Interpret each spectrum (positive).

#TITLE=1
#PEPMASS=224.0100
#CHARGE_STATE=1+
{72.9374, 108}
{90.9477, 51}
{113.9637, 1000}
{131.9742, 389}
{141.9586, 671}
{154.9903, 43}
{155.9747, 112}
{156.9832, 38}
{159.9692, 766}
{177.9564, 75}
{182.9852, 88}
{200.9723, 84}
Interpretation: Reads as inorganic or metal-containing ion. RT 466 s.

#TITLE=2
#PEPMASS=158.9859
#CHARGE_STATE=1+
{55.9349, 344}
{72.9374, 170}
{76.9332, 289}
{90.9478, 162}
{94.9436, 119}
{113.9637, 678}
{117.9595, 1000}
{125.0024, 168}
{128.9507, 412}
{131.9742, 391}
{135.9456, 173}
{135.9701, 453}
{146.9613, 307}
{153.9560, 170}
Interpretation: Reads as inorganic or metal-containing ion. RT 466 s.

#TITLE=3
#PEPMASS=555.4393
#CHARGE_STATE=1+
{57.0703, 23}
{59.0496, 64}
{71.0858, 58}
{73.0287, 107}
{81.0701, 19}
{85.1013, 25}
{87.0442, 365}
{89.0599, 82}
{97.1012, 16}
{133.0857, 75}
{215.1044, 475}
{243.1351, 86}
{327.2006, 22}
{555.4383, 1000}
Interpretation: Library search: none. Formula: undetermined. By mass alone: 89.0599 C4H9O2+, 87.0442 C4H7O2+, 85.1013 C6H13+, 73.0287 C3H5O2+, 71.0858 C5H11+, 59.0496 C3H7O+. RT 458 s.

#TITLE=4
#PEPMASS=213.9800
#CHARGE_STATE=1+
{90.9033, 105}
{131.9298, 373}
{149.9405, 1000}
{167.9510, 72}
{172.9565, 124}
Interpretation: Reads as inorganic or metal-containing ion. RT 464 s.

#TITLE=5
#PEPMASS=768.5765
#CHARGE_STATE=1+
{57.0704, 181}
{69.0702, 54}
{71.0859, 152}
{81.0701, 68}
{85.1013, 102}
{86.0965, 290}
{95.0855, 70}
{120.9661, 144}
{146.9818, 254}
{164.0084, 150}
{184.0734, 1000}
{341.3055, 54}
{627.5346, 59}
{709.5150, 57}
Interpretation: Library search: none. Formula: undetermined. By mass alone: 95.0855 C7H11+, 86.0965 C5H12N+, 85.1013 C6H13+, 81.0701 C6H9+, 71.0859 C5H11+, 69.0702 C5H9+, 57.0704 C4H9+. RT 460 s.

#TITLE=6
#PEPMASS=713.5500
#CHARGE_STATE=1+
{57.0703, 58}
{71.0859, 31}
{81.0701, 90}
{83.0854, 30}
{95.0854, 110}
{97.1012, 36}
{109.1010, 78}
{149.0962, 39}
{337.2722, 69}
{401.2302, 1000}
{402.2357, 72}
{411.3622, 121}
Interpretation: Ion formula probably C41H78O7P+. Some main peaks are unassigned, so the spectrum may be mixed. RT 459 s.

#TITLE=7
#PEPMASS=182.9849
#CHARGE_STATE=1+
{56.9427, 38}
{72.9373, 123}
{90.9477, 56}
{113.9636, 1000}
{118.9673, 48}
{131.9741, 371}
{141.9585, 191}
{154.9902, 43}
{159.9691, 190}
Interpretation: Reads as inorganic or metal-containing ion. RT 463 s.

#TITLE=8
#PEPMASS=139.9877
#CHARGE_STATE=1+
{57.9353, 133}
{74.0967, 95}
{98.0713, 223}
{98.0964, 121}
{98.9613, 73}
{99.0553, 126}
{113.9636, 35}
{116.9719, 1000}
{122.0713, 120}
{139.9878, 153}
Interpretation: Reads as nickel adduct ion (NiC4H6N2+). RT 460 s.

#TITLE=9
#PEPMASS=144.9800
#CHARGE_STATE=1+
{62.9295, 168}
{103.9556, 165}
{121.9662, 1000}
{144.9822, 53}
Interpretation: Reads as inorganic or metal-containing ion. This scan alone may not settle the call. RT 459 s.

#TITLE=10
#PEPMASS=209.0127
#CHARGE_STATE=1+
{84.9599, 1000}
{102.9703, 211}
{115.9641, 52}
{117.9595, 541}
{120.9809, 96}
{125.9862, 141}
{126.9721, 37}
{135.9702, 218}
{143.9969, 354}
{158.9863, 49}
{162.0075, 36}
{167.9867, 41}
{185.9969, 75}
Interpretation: Reads as inorganic or metal-containing ion. RT 463 s.

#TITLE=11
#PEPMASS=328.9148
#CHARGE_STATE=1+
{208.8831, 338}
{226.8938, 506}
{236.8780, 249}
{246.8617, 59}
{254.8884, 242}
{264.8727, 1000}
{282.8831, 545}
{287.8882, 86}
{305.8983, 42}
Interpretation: Reads as inorganic or metal-containing ion. RT 465 s.

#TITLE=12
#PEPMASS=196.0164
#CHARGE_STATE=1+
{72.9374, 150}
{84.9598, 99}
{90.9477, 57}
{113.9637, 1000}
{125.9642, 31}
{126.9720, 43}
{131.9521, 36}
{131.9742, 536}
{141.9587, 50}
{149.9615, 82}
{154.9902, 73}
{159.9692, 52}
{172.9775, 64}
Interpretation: Reads as inorganic or metal-containing ion. RT 467 s.

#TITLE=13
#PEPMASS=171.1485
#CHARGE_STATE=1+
{55.0548, 39} [C4H7+]
{69.0701, 28}
{72.0447, 413} [C3H6NO+ (C6H13N lost)]
{83.0857, 161} [C6H11+ (C3H8N2O lost)]
{89.0710, 751} [C3H9N2O+ (C6H10 lost)]
{111.0803, 36} [C7H11O+ (C2H8N2 lost)]
{128.1430, 36} [C8H18N+ (HNCO lost)]
{148.9771, 123}
{171.1492, 1000} [precursor]
Interpretation: C9H19N2O+; most likely C9H18N2O as [M+H]+. No structure assigned. RT 459 s.
Structure candidates for C9H18N2O [M+H]+, most likely first: 3-Cyclohexyl-1,1-dimethylurea, CN(C)C(=O)NC1CCCCC1, p=0.28; none of these, p=0.72

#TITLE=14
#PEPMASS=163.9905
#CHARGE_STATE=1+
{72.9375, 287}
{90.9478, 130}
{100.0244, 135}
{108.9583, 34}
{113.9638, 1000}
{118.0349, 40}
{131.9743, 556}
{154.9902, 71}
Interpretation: Reads as inorganic or metal-containing ion. RT 464 s.

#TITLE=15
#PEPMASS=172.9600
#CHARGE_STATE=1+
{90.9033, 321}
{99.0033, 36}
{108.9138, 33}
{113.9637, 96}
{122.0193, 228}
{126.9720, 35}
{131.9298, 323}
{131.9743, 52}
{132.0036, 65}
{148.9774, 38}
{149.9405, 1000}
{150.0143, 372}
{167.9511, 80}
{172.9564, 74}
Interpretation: Reads as inorganic or metal-containing ion. RT 465 s.

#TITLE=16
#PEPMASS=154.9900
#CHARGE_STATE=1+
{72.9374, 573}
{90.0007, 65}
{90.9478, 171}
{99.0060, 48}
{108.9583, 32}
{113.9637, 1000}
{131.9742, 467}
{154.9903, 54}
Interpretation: Reads as inorganic or metal-containing ion. RT 462 s.

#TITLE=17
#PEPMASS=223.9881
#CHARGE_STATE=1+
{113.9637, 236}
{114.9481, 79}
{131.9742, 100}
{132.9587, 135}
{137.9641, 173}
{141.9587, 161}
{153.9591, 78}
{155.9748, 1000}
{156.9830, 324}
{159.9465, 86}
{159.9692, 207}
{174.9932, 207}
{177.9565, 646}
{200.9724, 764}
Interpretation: Reads as inorganic or metal-containing ion. RT 460 s.

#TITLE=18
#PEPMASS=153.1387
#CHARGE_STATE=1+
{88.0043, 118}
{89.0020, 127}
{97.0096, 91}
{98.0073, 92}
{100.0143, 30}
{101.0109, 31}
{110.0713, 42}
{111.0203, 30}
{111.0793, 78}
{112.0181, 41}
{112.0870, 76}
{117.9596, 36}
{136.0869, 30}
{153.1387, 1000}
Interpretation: Composition C9H17N2+; not identified further. This scan alone may not settle the call. RT 457 s.

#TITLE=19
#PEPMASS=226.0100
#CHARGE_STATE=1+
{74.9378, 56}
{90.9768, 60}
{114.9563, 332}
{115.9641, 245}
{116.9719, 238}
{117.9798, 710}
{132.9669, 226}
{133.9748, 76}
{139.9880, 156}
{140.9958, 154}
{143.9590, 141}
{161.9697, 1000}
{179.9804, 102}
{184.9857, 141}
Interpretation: Reads as inorganic or metal-containing ion. RT 456 s.

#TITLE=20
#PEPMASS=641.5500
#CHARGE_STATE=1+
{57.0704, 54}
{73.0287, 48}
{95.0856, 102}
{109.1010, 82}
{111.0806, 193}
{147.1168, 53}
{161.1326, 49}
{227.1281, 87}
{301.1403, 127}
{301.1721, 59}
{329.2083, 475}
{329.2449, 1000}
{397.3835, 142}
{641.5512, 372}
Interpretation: Ion formula probably C42H73O4+. This ion alone may not settle the call. RT 459 s.

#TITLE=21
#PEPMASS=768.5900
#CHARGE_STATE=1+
{57.0704, 175} [C4H9+]
{71.0859, 124} [C5H11+]
{81.0701, 142} [C6H9+]
{85.1013, 83} [C6H13+]
{86.0965, 268} [C5H12N+]
{95.0856, 163} [C7H11+]
{109.1012, 99} [C8H13+]
{120.9660, 114}
{133.1008, 78}
{146.9820, 246}
{149.0958, 96} [C10H13O+]
{164.0082, 109}
{184.0734, 1000} [C5H15NO4P+]
{709.5045, 72}
Interpretation: Ion formula probably C44H83NO7P+. Class: Glycerophospholipids. RT 458 s.

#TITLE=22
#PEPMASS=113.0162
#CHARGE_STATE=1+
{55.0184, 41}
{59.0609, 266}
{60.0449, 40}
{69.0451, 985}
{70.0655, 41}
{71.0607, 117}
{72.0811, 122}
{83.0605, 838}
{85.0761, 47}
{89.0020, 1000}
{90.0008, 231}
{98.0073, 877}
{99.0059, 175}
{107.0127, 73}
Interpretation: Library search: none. Formula: undetermined. RT 461 s.

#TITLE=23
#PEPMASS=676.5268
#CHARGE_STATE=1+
{57.0340, 420} [C3H5O+]
{57.0704, 958} [C4H9+]
{69.0702, 130} [C5H9+]
{71.0859, 1000} [C5H11+]
{81.0700, 118} [C6H9+]
{85.1013, 683} [C6H13+]
{95.0856, 162} [C7H11+]
{97.1013, 121} [C7H13+]
{184.0734, 189} [C5H15NO4P+]
{311.2570, 258} [C19H35O3+]
{312.2607, 270}
{313.2731, 318} [C19H37O3+]
{364.2623, 136}
{535.5087, 774} [C35H67O3+]
Interpretation: Ion formula probably C37H75NO7P+. Class: Glycerophospholipids. RT 461 s.

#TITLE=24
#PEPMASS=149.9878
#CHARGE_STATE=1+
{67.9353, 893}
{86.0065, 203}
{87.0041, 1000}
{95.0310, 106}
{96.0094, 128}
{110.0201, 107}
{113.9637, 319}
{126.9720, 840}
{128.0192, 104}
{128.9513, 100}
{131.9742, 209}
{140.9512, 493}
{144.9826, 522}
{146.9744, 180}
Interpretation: Reads as inorganic or metal-containing ion. RT 467 s.

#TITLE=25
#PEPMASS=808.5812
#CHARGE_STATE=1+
{57.0704, 38}
{67.0546, 61} [C5H7+]
{69.0702, 56} [C5H9+]
{81.0701, 87} [C6H9+]
{83.0857, 48} [C6H11+]
{86.0965, 481} [C5H12N+]
{95.0856, 96} [C7H11+]
{97.1013, 37}
{109.1012, 48} [C8H13+]
{146.9818, 1000} [C2H5NaO4P+]
{184.0734, 456}
{603.5348, 39}
{625.5166, 135}
{749.5076, 43} [C41H75NaO8P+ (C3H9N lost)]
Interpretation: Ion formula probably C44H84NNaO8P+. Class: Glycerophospholipids. RT 462 s.

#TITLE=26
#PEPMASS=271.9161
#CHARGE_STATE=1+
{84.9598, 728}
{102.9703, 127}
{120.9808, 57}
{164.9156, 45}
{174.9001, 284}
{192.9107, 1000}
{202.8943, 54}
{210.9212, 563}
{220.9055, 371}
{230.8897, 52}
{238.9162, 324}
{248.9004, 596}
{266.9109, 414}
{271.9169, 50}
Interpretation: Reads as inorganic or metal-containing ion. RT 467 s.

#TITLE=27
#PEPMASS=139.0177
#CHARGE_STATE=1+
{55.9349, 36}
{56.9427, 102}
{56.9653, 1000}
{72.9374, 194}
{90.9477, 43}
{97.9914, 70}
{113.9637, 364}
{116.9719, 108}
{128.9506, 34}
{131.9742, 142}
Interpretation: Reads as inorganic or metal-containing ion. RT 468 s.

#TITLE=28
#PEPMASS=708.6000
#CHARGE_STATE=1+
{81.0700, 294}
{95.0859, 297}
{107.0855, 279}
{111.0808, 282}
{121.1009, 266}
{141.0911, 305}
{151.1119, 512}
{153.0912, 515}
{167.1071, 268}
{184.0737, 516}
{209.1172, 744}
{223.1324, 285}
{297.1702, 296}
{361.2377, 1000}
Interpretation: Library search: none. Formula: undetermined. By mass alone: 107.0855 C8H11+, 95.0859 C7H11+, 81.0700 C6H9+. RT 458 s.

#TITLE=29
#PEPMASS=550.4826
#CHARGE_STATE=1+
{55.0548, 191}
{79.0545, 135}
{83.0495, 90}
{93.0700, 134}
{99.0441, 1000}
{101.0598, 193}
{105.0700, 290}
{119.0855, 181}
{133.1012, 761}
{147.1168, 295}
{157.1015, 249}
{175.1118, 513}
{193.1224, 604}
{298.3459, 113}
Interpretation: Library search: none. Formula candidates: C34H64NO4+ (score 0.81, explains 97%). Assuming C34H64NO4+: assigned ions: 298.3459 C20H44N+, 193.1224 C12H17O2+, 175.1118 C12H15O+, 157.1015 C12H13+, 147.1168 C11H15+, 119.0855 C9H11+, 105.0700 C8H9+, 101.0598 C5H9O2+, 99.0441 C5H7O2+, 93.0700 C7H9+, 83.0495 C5H7O+, 79.0545 C6H7+, 55.0548 C4H7+. RT 458 s.

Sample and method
Organism or sample type: Homo sapiens
Instrument: Q Exactive
Study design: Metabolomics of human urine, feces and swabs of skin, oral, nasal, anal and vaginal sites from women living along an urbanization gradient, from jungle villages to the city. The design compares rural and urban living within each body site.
Method: C18 positive ESI, Q Exactive
Material: nasal cavity
Clinical group: healthy
Extract: ethanol-water (9:1)
Project: Amerindians UrbanizationGradient
Repository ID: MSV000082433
